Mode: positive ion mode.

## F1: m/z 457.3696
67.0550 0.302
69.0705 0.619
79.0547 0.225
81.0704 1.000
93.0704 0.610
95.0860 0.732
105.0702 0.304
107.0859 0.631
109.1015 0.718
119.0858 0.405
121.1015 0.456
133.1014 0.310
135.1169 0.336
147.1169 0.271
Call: Fragments with one fitting formula: 147.1169 C11H15+, 119.0858 C9H11+, 109.1015 C8H13+, 107.0859 C8H11+, 105.0702 C8H9+, 95.0860 C7H11+, 93.0704 C7H9+, 79.0547 C6H7+. Formula: undetermined. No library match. RT 8.0 min.

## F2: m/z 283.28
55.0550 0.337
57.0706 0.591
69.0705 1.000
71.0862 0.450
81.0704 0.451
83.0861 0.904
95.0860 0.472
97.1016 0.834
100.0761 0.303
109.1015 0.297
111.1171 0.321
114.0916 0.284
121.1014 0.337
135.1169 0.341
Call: Fragments with one fitting formula: 83.0861 C6H11+. Formula: undetermined. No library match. RT 8.0 min.

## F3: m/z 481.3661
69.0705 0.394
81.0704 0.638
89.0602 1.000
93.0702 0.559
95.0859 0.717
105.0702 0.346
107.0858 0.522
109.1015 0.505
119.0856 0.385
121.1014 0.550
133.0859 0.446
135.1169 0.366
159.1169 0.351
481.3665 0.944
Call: Fragments with one fitting formula: 159.1169 C12H15+, 119.0856 C9H11+, 109.1015 C8H13+, 107.0858 C8H11+, 105.0702 C8H9+, 95.0859 C7H11+, 93.0702 C7H9+, 89.0602 C4H9O2+, 81.0704 C6H9+. Often a marker: 89.0602 (polyethylene glycol unit); isomers are possible. Formula: undetermined. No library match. RT 8.0 min.

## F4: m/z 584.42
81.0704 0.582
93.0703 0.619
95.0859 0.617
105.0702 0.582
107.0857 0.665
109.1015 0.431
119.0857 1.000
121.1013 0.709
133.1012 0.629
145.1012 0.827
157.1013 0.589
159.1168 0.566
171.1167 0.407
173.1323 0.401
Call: Fragments with one fitting formula: 173.1323 C13H17+, 171.1167 C13H15+, 159.1168 C12H15+, 157.1013 C12H13+, 145.1012 C11H13+, 119.0857 C9H11+, 109.1015 C8H13+, 107.0857 C8H11+, 105.0702 C8H9+, 95.0859 C7H11+, 93.0703 C7H9+, 81.0704 C6H9+. Formula: undetermined. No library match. RT 8.0 min.

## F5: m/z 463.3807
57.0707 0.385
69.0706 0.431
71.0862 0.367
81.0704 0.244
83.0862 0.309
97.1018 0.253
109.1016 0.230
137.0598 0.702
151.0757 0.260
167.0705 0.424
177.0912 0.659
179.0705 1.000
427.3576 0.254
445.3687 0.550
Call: Fragments with one fitting formula: 167.0705 C9H11O3+, 151.0757 C9H11O2+, 137.0598 C8H9O2+, 109.1016 C8H13+. Formula: undetermined. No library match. RT 8.0 min.

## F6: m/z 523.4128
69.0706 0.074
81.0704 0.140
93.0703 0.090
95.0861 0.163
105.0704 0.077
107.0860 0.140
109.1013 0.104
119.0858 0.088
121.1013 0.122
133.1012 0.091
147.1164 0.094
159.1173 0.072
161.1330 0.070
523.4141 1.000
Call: Fragments with one fitting formula: 161.1330 C12H17+, 159.1173 C12H15+, 119.0858 C9H11+, 109.1013 C8H13+, 107.0860 C8H11+, 105.0704 C8H9+, 93.0703 C7H9+, 81.0704 C6H9+. Formula: undetermined. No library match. RT 8.0 min.

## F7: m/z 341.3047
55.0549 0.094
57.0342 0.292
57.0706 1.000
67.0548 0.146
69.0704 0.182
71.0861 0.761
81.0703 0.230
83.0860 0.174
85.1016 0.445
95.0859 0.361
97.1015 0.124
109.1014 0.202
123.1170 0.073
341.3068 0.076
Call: Fragments with one fitting formula: 123.1170 C9H15+, 109.1014 C8H13+, 97.1015 C7H13+, 95.0859 C7H11+, 85.1016 C6H13+, 83.0860 C6H11+, 81.0703 C6H9+. Formula: undetermined. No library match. RT 8.0 min.

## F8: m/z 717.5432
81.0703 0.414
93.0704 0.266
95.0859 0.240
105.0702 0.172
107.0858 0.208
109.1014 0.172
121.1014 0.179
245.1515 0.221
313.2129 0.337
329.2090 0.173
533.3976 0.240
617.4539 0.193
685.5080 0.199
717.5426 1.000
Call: Fragments with one fitting formula: 109.1014 C8H13+, 107.0858 C8H11+, 105.0702 C8H9+, 95.0859 C7H11+, 93.0704 C7H9+, 81.0703 C6H9+. Formula: undetermined. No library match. RT 8.0 min.

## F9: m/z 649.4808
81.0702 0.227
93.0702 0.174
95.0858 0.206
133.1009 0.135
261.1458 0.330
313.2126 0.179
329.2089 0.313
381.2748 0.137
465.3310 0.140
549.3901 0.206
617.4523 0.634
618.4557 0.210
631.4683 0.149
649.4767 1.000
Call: Fragments with one fitting formula: 95.0858 C7H11+, 93.0702 C7H9+, 81.0702 C6H9+. Formula: undetermined. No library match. RT 8.1 min.

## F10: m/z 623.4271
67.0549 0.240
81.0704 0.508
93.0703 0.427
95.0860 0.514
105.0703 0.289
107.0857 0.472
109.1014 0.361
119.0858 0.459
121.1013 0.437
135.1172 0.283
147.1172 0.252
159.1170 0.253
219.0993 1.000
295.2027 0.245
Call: Fragments with one fitting formula: 159.1170 C12H15+, 147.1172 C11H15+, 119.0858 C9H11+, 109.1014 C8H13+, 107.0857 C8H11+, 105.0703 C8H9+, 95.0860 C7H11+, 93.0703 C7H9+. Formula: undetermined. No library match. RT 8.1 min.

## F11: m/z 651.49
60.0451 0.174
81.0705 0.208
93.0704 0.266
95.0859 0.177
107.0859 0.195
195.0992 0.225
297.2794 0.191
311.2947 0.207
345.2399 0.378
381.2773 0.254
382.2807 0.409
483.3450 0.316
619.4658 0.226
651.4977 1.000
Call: Fragments with one fitting formula: 107.0859 C8H11+, 95.0859 C7H11+, 93.0704 C7H9+. Formula: undetermined. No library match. RT 8.1 min.

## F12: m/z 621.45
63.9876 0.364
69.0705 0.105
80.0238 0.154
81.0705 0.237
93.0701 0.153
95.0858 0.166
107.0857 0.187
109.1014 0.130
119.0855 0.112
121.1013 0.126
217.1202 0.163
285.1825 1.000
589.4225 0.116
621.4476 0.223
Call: Fragments with one fitting formula: 119.0855 C9H11+, 109.1014 C8H13+, 107.0857 C8H11+, 95.0858 C7H11+, 93.0701 C7H9+. Formula: undetermined. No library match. RT 8.1 min.

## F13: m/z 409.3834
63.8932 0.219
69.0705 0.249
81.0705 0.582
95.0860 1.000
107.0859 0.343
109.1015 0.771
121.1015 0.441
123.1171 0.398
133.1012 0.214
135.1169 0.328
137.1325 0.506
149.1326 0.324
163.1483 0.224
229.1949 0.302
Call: Fragments with one fitting formula: 163.1483 C12H19+, 149.1326 C11H17+, 137.1325 C10H17+, 123.1171 C9H15+, 109.1015 C8H13+, 107.0859 C8H11+, 95.0860 C7H11+. Formula: undetermined. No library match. RT 8.1 min.

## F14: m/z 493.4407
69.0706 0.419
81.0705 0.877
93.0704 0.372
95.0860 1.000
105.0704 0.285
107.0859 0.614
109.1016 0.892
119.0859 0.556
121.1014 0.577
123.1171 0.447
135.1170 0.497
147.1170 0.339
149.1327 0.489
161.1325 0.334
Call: Fragments with one fitting formula: 161.1325 C12H17+, 149.1327 C11H17+, 147.1170 C11H15+, 123.1171 C9H15+, 119.0859 C9H11+, 109.1016 C8H13+, 107.0859 C8H11+, 105.0704 C8H9+, 95.0860 C7H11+, 93.0704 C7H9+. Formula: undetermined. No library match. RT 8.1 min.

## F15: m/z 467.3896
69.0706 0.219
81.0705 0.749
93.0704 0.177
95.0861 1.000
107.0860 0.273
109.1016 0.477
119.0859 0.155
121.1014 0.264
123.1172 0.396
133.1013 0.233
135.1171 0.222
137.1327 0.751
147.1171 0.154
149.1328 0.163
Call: Fragments with one fitting formula: 149.1328 C11H17+, 147.1171 C11H15+, 137.1327 C10H17+, 123.1172 C9H15+, 119.0859 C9H11+, 109.1016 C8H13+, 107.0860 C8H11+, 95.0861 C7H11+. Formula: undetermined. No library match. RT 8.1 min.

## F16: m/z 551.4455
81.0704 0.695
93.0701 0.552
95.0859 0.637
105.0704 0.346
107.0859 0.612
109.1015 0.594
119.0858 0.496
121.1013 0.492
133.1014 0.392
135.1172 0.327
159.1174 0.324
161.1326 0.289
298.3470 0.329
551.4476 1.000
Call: Fragments with one fitting formula: 161.1326 C12H17+, 159.1174 C12H15+, 119.0858 C9H11+, 109.1015 C8H13+, 107.0859 C8H11+, 105.0704 C8H9+, 95.0859 C7H11+, 93.0701 C7H9+, 81.0704 C6H9+. Formula: undetermined. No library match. RT 8.1 min.

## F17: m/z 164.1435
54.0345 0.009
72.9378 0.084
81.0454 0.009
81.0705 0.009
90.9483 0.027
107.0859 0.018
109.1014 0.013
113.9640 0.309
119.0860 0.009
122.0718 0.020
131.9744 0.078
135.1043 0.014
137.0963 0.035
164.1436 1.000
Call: Fragments with one fitting formula: 107.0859 C8H11+. Formula: undetermined. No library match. RT 8.2 min.

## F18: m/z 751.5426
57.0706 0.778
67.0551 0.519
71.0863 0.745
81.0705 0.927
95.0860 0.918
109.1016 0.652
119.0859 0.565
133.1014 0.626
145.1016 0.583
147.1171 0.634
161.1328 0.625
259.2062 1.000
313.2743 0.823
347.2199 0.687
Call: Fragments with one fitting formula: 161.1328 C12H17+, 147.1171 C11H15+, 145.1016 C11H13+, 119.0859 C9H11+, 109.1016 C8H13+, 95.0860 C7H11+. Formula: undetermined. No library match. RT 8.2 min.

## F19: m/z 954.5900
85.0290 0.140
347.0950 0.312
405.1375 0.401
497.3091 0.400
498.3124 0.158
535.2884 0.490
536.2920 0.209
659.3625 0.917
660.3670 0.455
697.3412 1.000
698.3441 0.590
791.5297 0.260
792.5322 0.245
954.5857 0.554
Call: Formula: undetermined. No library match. RT 8.2 min.

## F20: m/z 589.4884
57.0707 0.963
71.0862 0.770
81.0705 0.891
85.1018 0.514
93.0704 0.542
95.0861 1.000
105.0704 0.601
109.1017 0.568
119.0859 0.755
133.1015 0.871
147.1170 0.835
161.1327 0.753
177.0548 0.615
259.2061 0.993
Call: Fragments with one fitting formula: 161.1327 C12H17+, 147.1170 C11H15+, 119.0859 C9H11+, 109.1017 C8H13+, 105.0704 C8H9+. Formula: undetermined. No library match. RT 8.2 min.

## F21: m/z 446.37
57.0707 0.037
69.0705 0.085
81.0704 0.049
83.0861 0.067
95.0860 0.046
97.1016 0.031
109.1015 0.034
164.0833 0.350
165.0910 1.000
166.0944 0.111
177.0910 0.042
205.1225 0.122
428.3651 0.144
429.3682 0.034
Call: Best ion formula, uncertain: C29H49O3+. What was isolated is the M+1 isotope of that ion. RT 8.2 min.

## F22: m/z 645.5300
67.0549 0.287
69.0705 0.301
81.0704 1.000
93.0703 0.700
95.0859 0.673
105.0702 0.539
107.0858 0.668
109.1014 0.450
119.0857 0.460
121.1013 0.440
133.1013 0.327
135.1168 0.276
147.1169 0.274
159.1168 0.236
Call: Best ion formula, uncertain: C40H70NO5+. What was isolated is the M+1 isotope of that ion. RT 8.2 min.

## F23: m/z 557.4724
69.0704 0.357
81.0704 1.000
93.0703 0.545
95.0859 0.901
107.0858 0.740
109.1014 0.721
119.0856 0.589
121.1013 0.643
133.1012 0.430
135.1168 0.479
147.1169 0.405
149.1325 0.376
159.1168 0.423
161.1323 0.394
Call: Fragments with one fitting formula: 161.1323 C12H17+, 159.1168 C12H15+, 149.1325 C11H17+, 147.1169 C11H15+, 119.0856 C9H11+, 109.1014 C8H13+, 107.0858 C8H11+, 95.0859 C7H11+, 93.0703 C7H9+, 81.0704 C6H9+. Formula: undetermined. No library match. RT 8.2 min.

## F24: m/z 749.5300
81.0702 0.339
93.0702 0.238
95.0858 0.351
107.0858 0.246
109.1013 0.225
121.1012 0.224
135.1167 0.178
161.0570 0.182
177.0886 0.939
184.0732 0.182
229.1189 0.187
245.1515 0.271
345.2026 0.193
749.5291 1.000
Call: Fragments with one fitting formula: 109.1013 C8H13+, 107.0858 C8H11+, 95.0858 C7H11+, 93.0702 C7H9+, 81.0702 C6H9+. Formula: undetermined. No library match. RT 8.2 min.

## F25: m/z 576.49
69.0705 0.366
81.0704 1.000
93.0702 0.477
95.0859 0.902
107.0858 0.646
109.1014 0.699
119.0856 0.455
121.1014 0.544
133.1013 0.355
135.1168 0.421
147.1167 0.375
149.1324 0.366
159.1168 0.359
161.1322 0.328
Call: Fragments with one fitting formula: 161.1322 C12H17+, 159.1168 C12H15+, 149.1324 C11H17+, 147.1167 C11H15+, 119.0856 C9H11+, 109.1014 C8H13+, 107.0858 C8H11+, 95.0859 C7H11+, 93.0702 C7H9+, 81.0704 C6H9+. Formula: undetermined. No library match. RT 8.2 min.

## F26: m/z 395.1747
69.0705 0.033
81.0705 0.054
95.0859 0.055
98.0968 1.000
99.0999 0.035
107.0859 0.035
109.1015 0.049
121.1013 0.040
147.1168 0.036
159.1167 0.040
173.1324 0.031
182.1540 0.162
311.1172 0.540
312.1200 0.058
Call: Fragments with one fitting formula: 98.0968 C6H12N+, 95.0859 C7H11+. Formula: undetermined. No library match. RT 8.2 min.

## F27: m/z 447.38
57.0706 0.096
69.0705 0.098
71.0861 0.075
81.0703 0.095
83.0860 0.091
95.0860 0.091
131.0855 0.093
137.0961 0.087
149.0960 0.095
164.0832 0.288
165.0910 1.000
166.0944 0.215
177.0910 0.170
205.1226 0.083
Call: Fragments with one fitting formula: 165.0910 C10H13O2+, 149.0960 C10H13O+, 137.0961 C9H13O+, 131.0855 C10H11+, 95.0860 C7H11+, 83.0860 C6H11+, 81.0703 C6H9+. Formula: undetermined. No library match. RT 8.2 min.

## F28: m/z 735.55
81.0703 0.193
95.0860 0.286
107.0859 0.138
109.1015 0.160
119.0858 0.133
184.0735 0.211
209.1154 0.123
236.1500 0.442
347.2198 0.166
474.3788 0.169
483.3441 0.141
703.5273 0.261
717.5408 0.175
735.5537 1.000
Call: Fragments with one fitting formula: 119.0858 C9H11+, 109.1015 C8H13+, 107.0859 C8H11+, 95.0860 C7H11+, 81.0703 C6H9+. Formula: undetermined. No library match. RT 8.2 min.

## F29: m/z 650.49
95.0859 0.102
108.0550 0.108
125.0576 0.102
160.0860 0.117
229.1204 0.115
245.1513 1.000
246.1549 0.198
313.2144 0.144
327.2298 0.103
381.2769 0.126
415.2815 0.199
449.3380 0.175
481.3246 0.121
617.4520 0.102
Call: Fragments with one fitting formula: 95.0859 C7H11+. Formula: undetermined. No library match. RT 8.2 min.

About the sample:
Sample origin: Euphorbiaceae
MS platform: Q-Exactive Plus
Preparation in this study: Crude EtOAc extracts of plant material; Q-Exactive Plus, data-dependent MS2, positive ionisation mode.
This injection: method: Q-Exactive Plus, ddMS2, positive mode; setting: New Caledonia; material: plant crude extract; extract: ethyl acetate
Dataset: New Caledonian Euphorbiaceae part1
